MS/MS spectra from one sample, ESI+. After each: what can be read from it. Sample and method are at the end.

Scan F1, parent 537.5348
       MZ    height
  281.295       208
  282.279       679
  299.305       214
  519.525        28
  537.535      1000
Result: Tentatively N-[2-(hexadecanoylamino)ethyl]hexadecanamide, CCCCCCCCCCCCCCCC(=O)NCCNC(=O)CCCCCCCCCCCCCCC or a related isomer (C34H68N2O2, [M+H]+). RT 710 s.
Annotated peaks: 537.535 C34H69N2O2+ (precursor); 519.525 C34H67N2O+ (H2O lost); 299.305 C18H39N2O+; 282.279 C18H36NO+; 281.295 C18H37N2+
Ranked candidates for C34H68N2O2 [M+H]+: N-[2-(hexadecanoylamino)ethyl]hexadecanamide, CCCCCCCCCCCCCCCC(=O)NCCNC(=O)CCCCCCCCCCCCCCC 0.42; 2-hexyl-N-[2-(2-hexyldecanoylamino)ethyl]decanamide, CCCCCCCCC(CCCCCC)C(=O)NCCNC(=O)C(CCCCCC)CCCCCCCC 0.04; something else 0.54

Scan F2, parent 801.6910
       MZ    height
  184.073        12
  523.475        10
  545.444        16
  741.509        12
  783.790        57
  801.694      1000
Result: Ion formula probably C49H94NaO6+. This ion alone may not settle the call. RT 621 s.

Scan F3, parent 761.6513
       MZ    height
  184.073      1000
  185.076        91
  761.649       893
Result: C43H90N2O6P+; most likely C43H89N2O6P as [M+H]+. No structure assigned. RT 443 s.
Annotated peaks: 761.649 C43H90N2O6P+ (precursor); 184.073 C5H15NO4P+

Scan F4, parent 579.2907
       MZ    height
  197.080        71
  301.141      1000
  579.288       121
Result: Ion formula probably C32H44NaO8+. A better scan would help confirm this. RT 598 s.
Annotated peaks: 579.288 C32H44NaO8+ (precursor); 197.080 C10H13O4+

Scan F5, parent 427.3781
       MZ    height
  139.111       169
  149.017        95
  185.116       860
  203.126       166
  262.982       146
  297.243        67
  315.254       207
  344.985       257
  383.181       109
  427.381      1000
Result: C26H51O4+; most likely C26H50O4 as [M+H]+. No structure assigned. Class: Fatty Acyls. RT 750 s.
Annotated peaks: 427.381 C26H51O4+ (precursor); 315.254 C18H35O4+ (C8H16 lost); 297.243 C18H33O3+ (C8H18O lost); 203.126 C10H19O4+; 185.116 C10H17O3+; 139.111 C9H15O+
Ranked candidates for C26H50O4 [M+H]+: Dioctyl sebacate, CCCCCCCCOC(=O)CCCCCCCCC(=O)OCCCCCCCC 0.30; bis (2ethylhexyl) sebacate, CCCCC(CC)COC(=O)CCCCCCCCC(=O)OCC(CC)CCCC 0.16; something else 0.54

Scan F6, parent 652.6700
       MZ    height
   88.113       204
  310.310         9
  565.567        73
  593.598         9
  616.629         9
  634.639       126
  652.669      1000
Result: By mass alone: 88.113 C5H14N+. Tentative formulas, best first: C46H86N+, score 0.26. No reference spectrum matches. RT 518 s.

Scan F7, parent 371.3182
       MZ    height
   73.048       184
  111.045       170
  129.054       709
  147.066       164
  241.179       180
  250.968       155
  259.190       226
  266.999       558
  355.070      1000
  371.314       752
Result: By mass alone: 111.045 C6H7O2+. No confident formula. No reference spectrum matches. RT 739 s.

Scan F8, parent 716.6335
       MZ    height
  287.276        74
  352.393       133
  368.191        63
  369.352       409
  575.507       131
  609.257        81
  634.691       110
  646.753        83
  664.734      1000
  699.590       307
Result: Ion formula probably C49H82NO2+. RT 646 s.

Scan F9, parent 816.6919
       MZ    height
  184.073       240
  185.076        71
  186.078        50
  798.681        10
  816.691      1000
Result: Likely the lipid SM 41:2;O2 (C46H91N2O6P, [M+NH4]+). This ion alone may not settle the call. RT 469 s.
Annotated peaks: 816.691 C46H95N3O6P+ (precursor); 798.681 C46H93N3O5P+ (H2O lost); 184.073 C5H15NO4P+

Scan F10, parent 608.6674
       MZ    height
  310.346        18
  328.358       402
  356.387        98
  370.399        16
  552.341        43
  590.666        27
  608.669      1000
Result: Tentative formulas, best first: C41H86NO+, score 0.52. If C41H86NO+: peaks explained: 356.387 C23H50NO+, 328.358 C21H46NO+, 310.346 C21H44N+. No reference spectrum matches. RT 685 s.

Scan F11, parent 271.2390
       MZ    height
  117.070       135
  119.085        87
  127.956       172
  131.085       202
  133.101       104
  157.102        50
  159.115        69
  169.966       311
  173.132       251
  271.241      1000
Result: No confident formula. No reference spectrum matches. RT 620 s.

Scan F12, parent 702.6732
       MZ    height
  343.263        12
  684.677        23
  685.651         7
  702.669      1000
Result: Ion formula C44H89NNaO3+; adduct and structure open. This ion alone may not settle the call. RT 568 s.

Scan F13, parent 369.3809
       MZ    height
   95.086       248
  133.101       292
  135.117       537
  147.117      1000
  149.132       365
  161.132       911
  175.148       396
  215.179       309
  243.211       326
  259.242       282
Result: By mass alone: 161.132 C12H17+, 149.132 C11H17+, 147.117 C11H15+, 135.117 C10H15+, 133.101 C10H13+, 95.086 C7H11+. No confident formula. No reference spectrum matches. RT 669 s.

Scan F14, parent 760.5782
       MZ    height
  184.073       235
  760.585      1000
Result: Tentatively the lipid PC 34:2 (C42H80NO8P, [M+H]+). What was isolated is the M+2 isotope of that ion. RT 702 s.

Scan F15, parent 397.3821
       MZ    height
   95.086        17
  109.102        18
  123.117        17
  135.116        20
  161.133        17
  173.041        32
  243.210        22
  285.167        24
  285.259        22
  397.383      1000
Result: Ion formula probably C29H49+. RT 676 s.
Annotated peaks: 397.383 C29H49+ (precursor); 285.259 C21H33+ (C8H16 lost); 243.210 C18H27+ (C11H22 lost); 161.133 C12H17+; 135.116 C10H15+; 123.117 C9H15+; 109.102 C8H13+; 95.086 C7H11+

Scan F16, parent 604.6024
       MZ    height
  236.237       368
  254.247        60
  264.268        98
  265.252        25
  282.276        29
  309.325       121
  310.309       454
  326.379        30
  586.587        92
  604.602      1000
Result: C40H78NO2+; most likely C40H79NO3 as [M+H-H2O]+. No structure assigned. RT 512 s.
Annotated peaks: 604.602 C40H78NO2+ (precursor); 586.587 C40H76NO+ (H2O lost); 326.379 C22H48N+; 310.309 C20H40NO+; 265.252 C18H33O+; 264.268 C18H34N+; 254.247 C16H32NO+; 236.237 C16H30N+

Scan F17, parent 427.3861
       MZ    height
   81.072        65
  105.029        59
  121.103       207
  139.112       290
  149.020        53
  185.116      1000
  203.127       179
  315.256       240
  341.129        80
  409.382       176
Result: By mass alone: 139.112 C9H15O+. Tentative formulas, best first: C25H51N2O3+, score 0.15. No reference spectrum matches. RT 517 s.

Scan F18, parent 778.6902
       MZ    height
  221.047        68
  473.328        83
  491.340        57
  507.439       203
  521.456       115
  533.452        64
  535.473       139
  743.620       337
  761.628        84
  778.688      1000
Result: Ion formula C48H92NO6+; adduct and structure open. RT 587 s.

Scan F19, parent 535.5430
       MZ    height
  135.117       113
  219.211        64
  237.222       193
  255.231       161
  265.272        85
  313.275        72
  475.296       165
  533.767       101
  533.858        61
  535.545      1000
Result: By mass alone: 135.117 C10H15+. No confident formula. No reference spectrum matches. RT 606 s.

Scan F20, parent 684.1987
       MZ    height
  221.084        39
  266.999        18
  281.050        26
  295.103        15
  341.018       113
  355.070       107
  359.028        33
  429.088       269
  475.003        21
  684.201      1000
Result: Likely siloxane background ion. RT 487 s.

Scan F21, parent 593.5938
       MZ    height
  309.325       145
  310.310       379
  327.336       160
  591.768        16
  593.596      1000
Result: [M+H]+ of C38H76N2O2; probably CCCCCCCCCCCCCCCCCC(=O)NCCNC(=O)CCCCCCCCCCCCCCCCC or a near isomer. RT 717 s.
Annotated peaks: 593.596 C38H77N2O2+ (precursor); 327.336 C20H43N2O+; 310.310 C20H40NO+; 309.325 C20H41N2+
Ranked candidates for C38H76N2O2 [M+H]+: CCCCCCCCCCCCCCCCCC(=O)NCCNC(=O)CCCCCCCCCCCCCCCCC 0.75; something else 0.25

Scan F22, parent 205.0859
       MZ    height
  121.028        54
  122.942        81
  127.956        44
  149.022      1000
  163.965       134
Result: [M+H-H2O]+ of C12H14O4; probably Monobutyl phthalate, CCCCOC(=O)c1ccccc1C(=O)O or a near isomer. RT 503 s.
Annotated peaks: 149.022 C8H5O3+ (C4H8 lost); 121.028 C7H5O2+ (C5H8O lost)
Ranked candidates for C12H14O4 [M+H-H2O]+: Monobutyl phthalate, CCCCOC(=O)c1ccccc1C(=O)O 0.39; something else 0.61

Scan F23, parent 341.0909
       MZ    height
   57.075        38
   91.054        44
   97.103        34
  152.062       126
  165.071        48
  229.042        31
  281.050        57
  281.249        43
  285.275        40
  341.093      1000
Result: Tentatively Diphenylcresyl phosphate, Cc1ccccc1OP(=O)(Oc1ccccc1)Oc1ccccc1 or a related isomer (C19H17O4P, [M+H]+). RT 499 s.

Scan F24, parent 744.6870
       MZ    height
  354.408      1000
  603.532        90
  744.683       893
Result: Tentative formulas, best first: C48H90NO4+, score 0.52. If C48H90NO4+: fragment formulas: 603.532 C39H71O4+, 354.408 C24H52N+. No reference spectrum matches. RT 546 s.

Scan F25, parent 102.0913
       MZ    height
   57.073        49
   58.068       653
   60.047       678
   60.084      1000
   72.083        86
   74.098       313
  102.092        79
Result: Ion formula probably C5H12NO+. RT 651 s.

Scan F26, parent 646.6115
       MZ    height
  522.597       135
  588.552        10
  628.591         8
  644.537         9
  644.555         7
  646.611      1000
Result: Ion formula probably C42H80NO3+. RT 519 s.
Annotated peaks: 646.611 C42H80NO3+ (precursor); 522.597 C36H76N+ (C6H4O3 lost)

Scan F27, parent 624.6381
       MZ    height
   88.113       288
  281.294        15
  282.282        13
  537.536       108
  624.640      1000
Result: By mass alone: 88.113 C5H14N+. Tentative formulas, best first: C39H82N3O2+, score 0.14. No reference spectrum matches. RT 708 s.

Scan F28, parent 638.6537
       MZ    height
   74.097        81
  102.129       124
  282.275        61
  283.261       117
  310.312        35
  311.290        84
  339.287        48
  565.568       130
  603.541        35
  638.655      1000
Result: By mass alone: 74.097 C4H12N+. No confident formula. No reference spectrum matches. RT 711 s.

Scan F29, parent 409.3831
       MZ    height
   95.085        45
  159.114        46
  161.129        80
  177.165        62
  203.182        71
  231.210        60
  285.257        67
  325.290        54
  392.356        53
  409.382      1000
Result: Ion formula probably C30H49+. A better scan would help confirm this. RT 593 s.

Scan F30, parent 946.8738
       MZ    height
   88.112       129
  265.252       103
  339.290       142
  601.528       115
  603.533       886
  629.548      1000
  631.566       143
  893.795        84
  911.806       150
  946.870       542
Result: Ion formula probably C60H116NO6+. RT 640 s.
Annotated peaks: 946.870 C60H116NO6+ (precursor); 631.566 C41H75O4+; 603.533 C39H71O4+; 339.290 C21H39O3+; 265.252 C18H33O+

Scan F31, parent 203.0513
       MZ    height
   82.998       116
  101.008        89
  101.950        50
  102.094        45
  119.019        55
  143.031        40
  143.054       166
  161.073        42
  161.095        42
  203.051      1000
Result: Losses from the precursor: C2H4O2 to 143.031. No confident formula. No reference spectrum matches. RT 590 s.

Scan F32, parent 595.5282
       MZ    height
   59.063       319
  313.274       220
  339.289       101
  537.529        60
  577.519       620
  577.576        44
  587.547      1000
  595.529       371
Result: Ion formula C37H71O5+; adduct and structure open. RT 481 s.

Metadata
Source: Homo sapiens
Sample: time: 24 h; medium: delipidated serum DMEM; dose: 200 uM; material: cells; strain: Huh7 Lok cell line; treatment: oleic acid; genotype: GCKR knockdown; method: QTOF positive mode
Project: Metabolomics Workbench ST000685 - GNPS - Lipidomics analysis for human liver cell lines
